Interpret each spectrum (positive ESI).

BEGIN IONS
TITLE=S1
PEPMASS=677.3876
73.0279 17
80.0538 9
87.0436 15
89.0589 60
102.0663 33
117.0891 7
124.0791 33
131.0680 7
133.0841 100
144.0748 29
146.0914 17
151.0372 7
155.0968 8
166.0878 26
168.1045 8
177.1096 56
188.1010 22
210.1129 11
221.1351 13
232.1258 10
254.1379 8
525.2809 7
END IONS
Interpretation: Fragments with one fitting formula: 102.0663 C3H8N3O+, 87.0436 C4H7O2+, 73.0279 C3H5O2+. RT 3.4 min.

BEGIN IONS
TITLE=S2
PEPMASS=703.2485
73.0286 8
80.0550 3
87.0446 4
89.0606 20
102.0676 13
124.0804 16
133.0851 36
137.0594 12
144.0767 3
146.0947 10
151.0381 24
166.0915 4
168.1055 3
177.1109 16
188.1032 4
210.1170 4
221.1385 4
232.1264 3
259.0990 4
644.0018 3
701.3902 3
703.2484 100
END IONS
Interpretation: Best ion formula, uncertain: C40H40NaO10+. A better scan would help confirm this. RT 3.8 min.
Fragment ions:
- 703.2484 precursor
- 151.0381 C8H7O3+
- 137.0594 C8H9O2+
- 87.0446 C4H7O2+
- 73.0286 C3H5O2+
Candidates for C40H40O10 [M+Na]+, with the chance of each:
- Ramonanin B, (rel)-, C=C1C(c2ccc(O)c(OC)c2)OC(c2ccc(O)c(OC)c2)C12CCC1=C(C2)C(c2ccc(O)c(OC)c2)OC1c1ccc(O)c(OC)c1: 0.27
- C=C1C(c2ccc(O)c(OC)c2)OC(c2ccc(O)c(OC)c2)C12CCC1=C(C2)C(c2ccc(O)c(CO)c2)OC1c1ccc(O)c(CO)c1: 0.03
- something else: 0.70

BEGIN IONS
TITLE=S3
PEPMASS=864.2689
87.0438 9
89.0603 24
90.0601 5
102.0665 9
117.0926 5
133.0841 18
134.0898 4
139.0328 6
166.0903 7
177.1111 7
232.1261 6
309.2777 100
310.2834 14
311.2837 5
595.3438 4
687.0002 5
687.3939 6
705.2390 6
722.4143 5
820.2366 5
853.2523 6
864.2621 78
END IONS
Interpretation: Fragments with one fitting formula: 102.0665 C3H8N3O+, 89.0603 C4H9O2+, 87.0438 C4H7O2+. Commonly read as 89.0603 (polyethylene glycol unit), though other structures fit. RT 6.1 min.

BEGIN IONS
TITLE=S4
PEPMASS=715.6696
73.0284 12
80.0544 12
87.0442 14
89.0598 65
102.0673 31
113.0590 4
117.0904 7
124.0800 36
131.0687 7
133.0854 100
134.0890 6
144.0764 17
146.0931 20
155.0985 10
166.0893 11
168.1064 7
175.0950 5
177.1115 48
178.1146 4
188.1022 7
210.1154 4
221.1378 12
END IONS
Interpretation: Fragments with one fitting formula: 144.0764 C5H10N3O2+, 89.0598 C4H9O2+, 87.0442 C4H7O2+, 73.0284 C3H5O2+. Commonly read as 89.0598 (polyethylene glycol unit), though other structures fit. RT 3.2 min.

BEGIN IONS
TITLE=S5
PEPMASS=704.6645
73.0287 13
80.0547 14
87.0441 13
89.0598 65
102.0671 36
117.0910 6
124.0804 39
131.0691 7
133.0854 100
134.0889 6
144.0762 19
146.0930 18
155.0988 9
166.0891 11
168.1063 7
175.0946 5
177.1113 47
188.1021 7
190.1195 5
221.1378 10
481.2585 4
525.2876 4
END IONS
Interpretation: Fragments with one fitting formula: 144.0762 C5H10N3O2+, 117.0910 C6H13O2+, 89.0598 C4H9O2+, 87.0441 C4H7O2+, 73.0287 C3H5O2+. Commonly read as 89.0598 (polyethylene glycol unit), though other structures fit. RT 3.1 min.

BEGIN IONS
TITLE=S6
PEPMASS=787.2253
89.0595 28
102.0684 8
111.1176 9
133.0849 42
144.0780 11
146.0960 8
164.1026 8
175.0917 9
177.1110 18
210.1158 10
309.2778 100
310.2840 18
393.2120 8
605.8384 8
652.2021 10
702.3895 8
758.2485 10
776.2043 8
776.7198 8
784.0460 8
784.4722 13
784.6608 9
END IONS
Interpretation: Fragments with one fitting formula: 146.0960 C10H12N+, 111.1176 C8H15+, 89.0595 C4H9O2+. Commonly read as 89.0595 (polyethylene glycol unit), though other structures fit. RT 6.1 min.

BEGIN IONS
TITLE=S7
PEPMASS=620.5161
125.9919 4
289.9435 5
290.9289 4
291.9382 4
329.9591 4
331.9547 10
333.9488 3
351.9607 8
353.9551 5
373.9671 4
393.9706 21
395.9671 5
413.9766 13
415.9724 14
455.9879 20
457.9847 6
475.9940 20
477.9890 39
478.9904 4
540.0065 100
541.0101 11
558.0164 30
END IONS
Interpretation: Reads as inorganic or metal-containing ion. RT 5.4 min.

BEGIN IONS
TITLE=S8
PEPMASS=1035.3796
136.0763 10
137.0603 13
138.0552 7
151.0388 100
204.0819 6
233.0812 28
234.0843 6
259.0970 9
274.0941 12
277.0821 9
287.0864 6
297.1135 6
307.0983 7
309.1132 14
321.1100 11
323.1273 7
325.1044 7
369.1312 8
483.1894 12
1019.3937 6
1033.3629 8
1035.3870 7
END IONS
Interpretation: Fragments with one fitting formula: 138.0552 C7H8NO2+, 137.0603 C8H9O2+, 136.0763 C8H10NO+. RT 3.8 min.

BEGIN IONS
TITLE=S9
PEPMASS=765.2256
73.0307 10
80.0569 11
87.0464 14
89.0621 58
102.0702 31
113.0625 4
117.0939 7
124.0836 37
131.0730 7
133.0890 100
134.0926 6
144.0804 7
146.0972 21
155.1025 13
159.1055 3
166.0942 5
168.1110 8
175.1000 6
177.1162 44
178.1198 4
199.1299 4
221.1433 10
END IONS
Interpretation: Fragments with one fitting formula: 146.0972 C10H12N+, 144.0804 C10H10N+. RT 3.2 min.

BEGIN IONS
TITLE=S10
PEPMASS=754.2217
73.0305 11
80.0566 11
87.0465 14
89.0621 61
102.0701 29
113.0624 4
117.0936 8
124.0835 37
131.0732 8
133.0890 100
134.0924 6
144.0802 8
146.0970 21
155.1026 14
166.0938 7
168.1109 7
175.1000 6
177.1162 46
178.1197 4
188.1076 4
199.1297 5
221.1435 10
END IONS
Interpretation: Fragments with one fitting formula: 146.0970 C10H12N+, 144.0802 C10H10N+. RT 3.2 min.

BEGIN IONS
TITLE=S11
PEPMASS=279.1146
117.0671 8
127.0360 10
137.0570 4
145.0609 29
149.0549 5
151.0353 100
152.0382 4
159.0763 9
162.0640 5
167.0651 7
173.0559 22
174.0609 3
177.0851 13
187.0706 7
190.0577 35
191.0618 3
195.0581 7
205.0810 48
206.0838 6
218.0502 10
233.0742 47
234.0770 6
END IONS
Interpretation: No confident match or formula. RT 3.4 min.

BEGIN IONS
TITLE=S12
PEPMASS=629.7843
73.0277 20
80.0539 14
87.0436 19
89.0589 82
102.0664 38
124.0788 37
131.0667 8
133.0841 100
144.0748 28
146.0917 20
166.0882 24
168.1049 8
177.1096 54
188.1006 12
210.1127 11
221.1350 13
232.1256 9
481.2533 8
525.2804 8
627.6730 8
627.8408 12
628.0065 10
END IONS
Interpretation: Fragments with one fitting formula: 102.0664 C3H8N3O+, 87.0436 C4H7O2+. RT 3.4 min.

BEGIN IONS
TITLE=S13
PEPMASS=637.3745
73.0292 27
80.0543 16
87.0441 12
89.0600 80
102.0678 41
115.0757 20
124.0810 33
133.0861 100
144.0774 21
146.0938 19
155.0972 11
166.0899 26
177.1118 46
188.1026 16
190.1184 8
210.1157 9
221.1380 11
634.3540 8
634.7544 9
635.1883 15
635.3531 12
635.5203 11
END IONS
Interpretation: Fragments with one fitting formula: 133.0861 C6H13O3+, 115.0757 C6H11O2+, 89.0600 C4H9O2+, 87.0441 C4H7O2+. Commonly read as 133.0861 (polyethylene glycol unit), 89.0600 (polyethylene glycol unit), though other structures fit. RT 3.5 min.

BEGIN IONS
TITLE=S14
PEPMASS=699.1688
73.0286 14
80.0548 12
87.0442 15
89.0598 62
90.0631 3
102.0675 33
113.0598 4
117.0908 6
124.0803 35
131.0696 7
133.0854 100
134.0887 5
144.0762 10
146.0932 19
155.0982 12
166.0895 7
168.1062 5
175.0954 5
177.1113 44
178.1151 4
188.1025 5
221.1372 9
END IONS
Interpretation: Fragments with one fitting formula: 144.0762 C5H10N3O2+, 89.0598 C4H9O2+, 87.0442 C4H7O2+, 73.0286 C3H5O2+. Commonly read as 89.0598 (polyethylene glycol unit), though other structures fit. RT 3.1 min.

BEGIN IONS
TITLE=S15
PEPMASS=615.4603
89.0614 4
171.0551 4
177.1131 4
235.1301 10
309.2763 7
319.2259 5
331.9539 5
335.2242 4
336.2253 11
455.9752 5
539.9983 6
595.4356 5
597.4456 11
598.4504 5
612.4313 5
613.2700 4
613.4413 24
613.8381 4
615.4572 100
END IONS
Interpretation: Best ion formula, uncertain: C36H64NaO6+. RT 6.7 min.

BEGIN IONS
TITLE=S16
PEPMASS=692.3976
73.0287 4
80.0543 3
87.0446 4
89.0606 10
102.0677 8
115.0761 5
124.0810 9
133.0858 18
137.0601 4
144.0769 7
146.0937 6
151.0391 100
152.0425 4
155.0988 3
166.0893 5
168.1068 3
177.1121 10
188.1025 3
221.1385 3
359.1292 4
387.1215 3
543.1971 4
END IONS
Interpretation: Fragments with one fitting formula: 144.0769 C5H10N3O2+, 133.0858 C6H13O3+. Commonly read as 133.0858 (polyethylene glycol unit), though other structures fit. RT 3.6 min.

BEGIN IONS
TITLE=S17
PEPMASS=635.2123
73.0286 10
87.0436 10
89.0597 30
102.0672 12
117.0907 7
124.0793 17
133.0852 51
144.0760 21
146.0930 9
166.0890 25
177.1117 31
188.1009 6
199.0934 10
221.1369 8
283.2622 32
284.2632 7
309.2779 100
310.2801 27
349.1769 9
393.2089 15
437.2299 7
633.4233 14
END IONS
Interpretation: Fragments with one fitting formula: 89.0597 C4H9O2+, 87.0436 C4H7O2+, 73.0286 C3H5O2+. Commonly read as 89.0597 (polyethylene glycol unit), though other structures fit. RT 6.0 min.

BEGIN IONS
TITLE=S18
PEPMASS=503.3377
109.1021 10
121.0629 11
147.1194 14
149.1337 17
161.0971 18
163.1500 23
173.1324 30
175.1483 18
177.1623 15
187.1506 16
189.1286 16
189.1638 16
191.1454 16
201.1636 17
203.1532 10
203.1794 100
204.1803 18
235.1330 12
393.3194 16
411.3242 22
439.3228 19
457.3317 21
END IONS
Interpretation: [M+H]+ of C30H46O6; best candidate, uncertain: Medicagenic acid, CC1(C)CCC2(C(=O)O)CCC3(C)C(=CCC4C5(C)CC(O)C(O)C(C)(C(=O)O)C5CCC43C)C2C1. Class: Prenol lipids. RT 4.1 min.
Fragment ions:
- 457.3317 C29H45O4+ (loss of CH2O2)
- 439.3228 C29H43O3+ (loss of CH2O2 + H2O)
- 235.1330 C14H19O3+
- 203.1794 C15H23+
- 201.1636 C15H21+
- 189.1638 C14H21+
- 175.1483 C13H19+
- 173.1324 C13H17+
- 161.0971 C11H13O+
- 109.1021 C8H13+
Candidates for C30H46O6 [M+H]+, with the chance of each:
- Medicagenic acid, CC1(C)CCC2(C(=O)O)CCC3(C)C(=CCC4C5(C)CC(O)C(O)C(C)(C(=O)O)C5CCC43C)C2C1: 0.68
- something else: 0.32

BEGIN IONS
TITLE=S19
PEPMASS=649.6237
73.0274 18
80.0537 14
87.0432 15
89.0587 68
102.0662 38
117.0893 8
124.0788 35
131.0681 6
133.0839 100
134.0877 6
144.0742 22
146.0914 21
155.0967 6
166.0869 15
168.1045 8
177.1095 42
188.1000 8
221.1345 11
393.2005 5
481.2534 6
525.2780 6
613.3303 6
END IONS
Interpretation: Fragments with one fitting formula: 166.0869 C9H12NO2+, 102.0662 C3H8N3O+. RT 3.1 min.

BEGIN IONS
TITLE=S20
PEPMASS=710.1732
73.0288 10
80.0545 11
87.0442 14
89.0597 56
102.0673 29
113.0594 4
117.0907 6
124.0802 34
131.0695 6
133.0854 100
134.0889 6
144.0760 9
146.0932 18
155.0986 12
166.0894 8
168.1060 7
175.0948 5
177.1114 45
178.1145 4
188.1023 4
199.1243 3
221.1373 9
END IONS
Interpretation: Fragments with one fitting formula: 89.0597 C4H9O2+, 87.0442 C4H7O2+, 73.0288 C3H5O2+. Commonly read as 89.0597 (polyethylene glycol unit), though other structures fit. RT 3.1 min.

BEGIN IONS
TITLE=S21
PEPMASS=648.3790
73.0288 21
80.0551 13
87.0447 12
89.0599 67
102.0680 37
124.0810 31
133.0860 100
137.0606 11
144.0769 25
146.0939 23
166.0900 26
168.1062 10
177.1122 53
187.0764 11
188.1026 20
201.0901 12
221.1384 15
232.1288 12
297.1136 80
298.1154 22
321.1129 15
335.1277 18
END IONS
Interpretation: Fragments with one fitting formula: 144.0769 C5H10N3O2+, 133.0860 C6H13O3+, 89.0599 C4H9O2+, 87.0447 C4H7O2+, 73.0288 C3H5O2+. Commonly read as 133.0860 (polyethylene glycol unit), 89.0599 (polyethylene glycol unit), though other structures fit. RT 3.6 min.

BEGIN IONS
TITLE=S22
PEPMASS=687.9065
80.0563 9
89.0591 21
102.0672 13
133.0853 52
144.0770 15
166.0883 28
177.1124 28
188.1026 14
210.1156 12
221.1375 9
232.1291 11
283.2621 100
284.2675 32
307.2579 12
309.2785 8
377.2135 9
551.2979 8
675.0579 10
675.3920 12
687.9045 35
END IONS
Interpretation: Fragments with one fitting formula: 144.0770 C5H10N3O2+, 89.0591 C4H9O2+. Commonly read as 89.0591 (polyethylene glycol unit), though other structures fit. RT 5.9 min.

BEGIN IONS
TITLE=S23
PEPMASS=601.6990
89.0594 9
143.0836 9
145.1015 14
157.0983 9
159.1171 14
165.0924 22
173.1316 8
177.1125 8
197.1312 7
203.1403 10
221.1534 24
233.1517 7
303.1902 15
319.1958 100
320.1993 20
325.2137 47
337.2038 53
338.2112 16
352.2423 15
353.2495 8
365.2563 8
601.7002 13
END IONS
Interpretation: Fragments with one fitting formula: 159.1171 C12H15+, 145.1015 C11H13+, 89.0594 C4H9O2+. RT 6.5 min.

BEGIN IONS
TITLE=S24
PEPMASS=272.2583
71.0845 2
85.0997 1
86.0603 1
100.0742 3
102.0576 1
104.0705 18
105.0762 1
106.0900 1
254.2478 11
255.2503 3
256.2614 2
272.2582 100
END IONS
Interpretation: Likely 2-(Dodecyldimethylammonio)acetate, CCCCCCCCCCCC[N+](C)(C)CC(=O)[O-] or a close isomer (C16H33NO2, [M+H]+). Class: Carboxylic acids and derivatives. A better scan would help confirm this. RT 3.7 min.
Fragment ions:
- 272.2582 precursor
- 254.2478 C16H32NO+ (loss of H2O)
- 104.0705 C4H10NO2+
- 86.0603 C4H8NO+
Candidates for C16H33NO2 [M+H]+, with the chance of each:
- 2-(Dodecyldimethylammonio)acetate, CCCCCCCCCCCC[N+](C)(C)CC(=O)[O-]: 0.78
- something else: 0.22
